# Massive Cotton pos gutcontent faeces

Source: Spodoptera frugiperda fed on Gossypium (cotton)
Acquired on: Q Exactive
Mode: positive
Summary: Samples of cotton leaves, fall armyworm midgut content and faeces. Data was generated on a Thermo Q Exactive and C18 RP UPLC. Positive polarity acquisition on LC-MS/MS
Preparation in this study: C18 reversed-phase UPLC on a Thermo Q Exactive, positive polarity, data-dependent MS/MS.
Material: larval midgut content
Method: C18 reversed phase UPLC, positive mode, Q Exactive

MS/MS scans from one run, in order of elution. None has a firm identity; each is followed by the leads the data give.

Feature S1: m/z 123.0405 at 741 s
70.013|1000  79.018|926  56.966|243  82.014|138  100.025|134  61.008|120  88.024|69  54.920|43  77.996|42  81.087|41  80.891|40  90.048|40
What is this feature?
Likely magnesium adduct ion: MgC4H7N2O+.

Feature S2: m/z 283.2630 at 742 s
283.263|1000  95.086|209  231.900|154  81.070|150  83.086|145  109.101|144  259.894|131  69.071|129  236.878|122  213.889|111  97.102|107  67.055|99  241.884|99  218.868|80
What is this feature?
C18H35O2+; most likely C18H34O2 as [M+H]+. No structure assigned.
Peaks: 283.263: C18H35O2+ precursor; 109.101: C8H13+ (C10H22O2 lost); 97.102: C7H13+ (C11H22O2 lost); 95.086: C7H11+ (C11H24O2 lost); 83.086: C6H11+; 81.070: C6H9+; 69.071: C5H9+; 67.055: C5H7+

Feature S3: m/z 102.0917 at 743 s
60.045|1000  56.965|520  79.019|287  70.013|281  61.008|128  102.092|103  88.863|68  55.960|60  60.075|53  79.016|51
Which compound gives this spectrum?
Best ion formula, uncertain: C5H12NO+. This spectrum alone may not be enough to confirm it. Some main peaks are unassigned, so the spectrum may be mixed.

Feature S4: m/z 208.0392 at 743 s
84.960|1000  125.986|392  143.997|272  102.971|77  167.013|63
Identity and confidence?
Likely calcium adduct ion: CaC7H10N3O2+.

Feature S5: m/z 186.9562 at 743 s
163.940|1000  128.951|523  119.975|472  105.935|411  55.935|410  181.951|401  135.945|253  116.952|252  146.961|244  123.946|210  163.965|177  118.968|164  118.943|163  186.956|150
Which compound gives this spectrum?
Likely inorganic or metal-containing ion.

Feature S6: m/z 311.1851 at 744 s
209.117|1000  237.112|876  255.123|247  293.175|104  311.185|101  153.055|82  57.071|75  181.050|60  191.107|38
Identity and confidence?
C17H27O5+; most likely C17H26O5 as [M+H]+. No structure assigned.
Peaks: 311.185: C17H27O5+ precursor; 293.175: C17H25O4+ (H2O lost); 255.123: C13H19O5+ (C4H8 lost); 237.112: C13H17O4+ (C4H10O lost); 209.117: C12H17O3+ (C5H10O2 lost); 181.050: C9H9O4+ (C8H18O lost); 153.055: C8H9O3+ (C9H18O2 lost); 57.071: C4H9+

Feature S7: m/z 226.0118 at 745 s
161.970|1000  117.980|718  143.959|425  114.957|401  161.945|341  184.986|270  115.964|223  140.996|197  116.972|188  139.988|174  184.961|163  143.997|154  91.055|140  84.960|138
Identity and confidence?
Likely inorganic or metal-containing ion.

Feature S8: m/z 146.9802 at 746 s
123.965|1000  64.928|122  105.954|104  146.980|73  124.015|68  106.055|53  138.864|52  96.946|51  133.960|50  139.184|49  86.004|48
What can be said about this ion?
Likely magnesium adduct ion: MgC2H4N2O2Cl+.

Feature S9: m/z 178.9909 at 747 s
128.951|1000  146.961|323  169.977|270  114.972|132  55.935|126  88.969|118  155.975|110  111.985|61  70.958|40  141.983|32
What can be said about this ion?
Likely inorganic or metal-containing ion.

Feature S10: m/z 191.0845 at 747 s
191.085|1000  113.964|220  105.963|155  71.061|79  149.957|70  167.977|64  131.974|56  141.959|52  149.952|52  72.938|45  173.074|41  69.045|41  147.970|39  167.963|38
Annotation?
Mass differences fit H2O to 173.074. Low-mass fragments fit 71.061 C3H7N2+, 69.045 C3H5N2+.

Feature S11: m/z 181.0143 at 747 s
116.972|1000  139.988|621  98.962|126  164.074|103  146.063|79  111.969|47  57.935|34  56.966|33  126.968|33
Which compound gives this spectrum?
Likely inorganic or metal-containing ion.

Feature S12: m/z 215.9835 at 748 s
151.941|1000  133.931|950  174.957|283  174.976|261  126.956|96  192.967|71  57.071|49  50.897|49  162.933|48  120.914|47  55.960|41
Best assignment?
Likely inorganic or metal-containing ion.

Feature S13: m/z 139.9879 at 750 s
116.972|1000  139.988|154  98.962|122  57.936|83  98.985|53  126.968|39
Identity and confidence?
Likely inorganic or metal-containing ion.

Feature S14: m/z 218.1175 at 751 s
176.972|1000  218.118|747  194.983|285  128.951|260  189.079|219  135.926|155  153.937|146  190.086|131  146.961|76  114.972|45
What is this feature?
Best ion formula, uncertain: C13H16NO2+. Some main peaks are unassigned, so the spectrum may be mixed.

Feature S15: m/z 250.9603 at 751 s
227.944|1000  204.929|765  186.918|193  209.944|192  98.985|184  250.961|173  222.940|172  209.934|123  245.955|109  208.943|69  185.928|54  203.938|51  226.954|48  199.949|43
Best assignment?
Likely inorganic or metal-containing ion.

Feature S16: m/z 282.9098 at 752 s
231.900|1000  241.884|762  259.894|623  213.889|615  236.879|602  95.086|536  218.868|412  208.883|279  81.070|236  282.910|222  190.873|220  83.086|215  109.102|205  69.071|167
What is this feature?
Likely inorganic or metal-containing ion.

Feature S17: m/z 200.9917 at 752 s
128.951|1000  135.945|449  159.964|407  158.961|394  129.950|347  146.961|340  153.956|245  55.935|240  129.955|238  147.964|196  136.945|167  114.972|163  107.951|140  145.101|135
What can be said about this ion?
Likely inorganic or metal-containing ion.

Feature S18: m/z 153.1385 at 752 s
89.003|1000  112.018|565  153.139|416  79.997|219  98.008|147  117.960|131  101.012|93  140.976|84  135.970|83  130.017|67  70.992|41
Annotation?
Composition C9H17N2+; not identified further. This ion alone may not settle the call. Some main peaks are unassigned, so the spectrum may be mixed.

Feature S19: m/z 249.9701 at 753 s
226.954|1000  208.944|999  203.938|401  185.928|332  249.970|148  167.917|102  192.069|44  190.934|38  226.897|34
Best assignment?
Likely inorganic or metal-containing ion.

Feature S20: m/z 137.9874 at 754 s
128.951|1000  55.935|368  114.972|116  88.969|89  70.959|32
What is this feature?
Likely inorganic or metal-containing ion.

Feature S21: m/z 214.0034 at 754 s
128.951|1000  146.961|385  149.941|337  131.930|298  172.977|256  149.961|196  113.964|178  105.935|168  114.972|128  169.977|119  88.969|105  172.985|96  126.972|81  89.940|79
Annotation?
Likely inorganic or metal-containing ion.

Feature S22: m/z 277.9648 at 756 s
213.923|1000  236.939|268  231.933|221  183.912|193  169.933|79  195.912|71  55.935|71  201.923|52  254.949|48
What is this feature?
Likely inorganic or metal-containing ion.

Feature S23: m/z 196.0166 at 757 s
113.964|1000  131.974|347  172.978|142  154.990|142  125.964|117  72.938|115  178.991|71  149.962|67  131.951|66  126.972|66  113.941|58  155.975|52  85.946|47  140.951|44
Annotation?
Likely inorganic or metal-containing ion.

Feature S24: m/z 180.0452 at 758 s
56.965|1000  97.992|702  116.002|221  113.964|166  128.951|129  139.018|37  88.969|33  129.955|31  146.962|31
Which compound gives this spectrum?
Likely calcium adduct ion: CaC6H10N3O+.

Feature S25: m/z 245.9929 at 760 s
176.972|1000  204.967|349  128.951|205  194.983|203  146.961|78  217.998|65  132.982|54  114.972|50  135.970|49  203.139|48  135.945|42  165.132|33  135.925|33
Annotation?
Likely inorganic or metal-containing ion.

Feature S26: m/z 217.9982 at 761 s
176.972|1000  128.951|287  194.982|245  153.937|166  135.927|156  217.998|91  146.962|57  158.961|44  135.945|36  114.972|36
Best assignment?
Likely inorganic or metal-containing ion.

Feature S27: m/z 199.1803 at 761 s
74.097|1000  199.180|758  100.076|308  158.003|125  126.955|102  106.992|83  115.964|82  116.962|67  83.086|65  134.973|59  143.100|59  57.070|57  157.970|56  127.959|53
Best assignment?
C11H23N2O+; most likely C11H22N2O as [M+H]+. No structure assigned.
Peaks: 199.180: C11H23N2O+ precursor; 100.076: C5H10NO+ (C6H13N lost); 83.086: C6H11+ (C5H12N2O lost); 74.097: C4H12N+ (C7H11NO lost); 57.070: C4H9+ (C7H14N2O lost)
Possible structures for C11H22N2O [M+H]+ (probability): 0.34 3-cyclohexyl-1,1-diethylurea, CCN(CC)C(=O)NC1CCCCC1; 0.04 1-butyl-3-cyclohexylurea, CCCCNC(=O)NC1CCCCC1; 0.03 1-butyl-3-(2-cyclobutylethyl)urea, CCCCNC(=O)NCCC1CCC1; 0.59 something else

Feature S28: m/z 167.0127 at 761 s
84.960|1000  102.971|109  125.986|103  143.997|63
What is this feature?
Likely inorganic or metal-containing ion.

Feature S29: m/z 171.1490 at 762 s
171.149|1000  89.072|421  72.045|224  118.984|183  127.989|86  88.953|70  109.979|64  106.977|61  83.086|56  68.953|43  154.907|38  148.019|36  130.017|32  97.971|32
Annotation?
Likely 3-Cyclohexyl-1,1-dimethylurea, CN(C)C(=O)NC1CCCCC1 (C9H18N2O, [M+H]+).
Peaks: 171.149: C9H19N2O+ precursor; 89.072: C3H9N2O+ (C6H10 lost); 83.086: C6H11+ (*C1CCCCC1); 72.045: C3H6NO+ (C6H13N lost)
Possible structures for C9H18N2O [M+H]+ (probability): 0.72 3-Cyclohexyl-1,1-dimethylurea, CN(C)C(=O)NC1CCCCC1; 0.28 something else
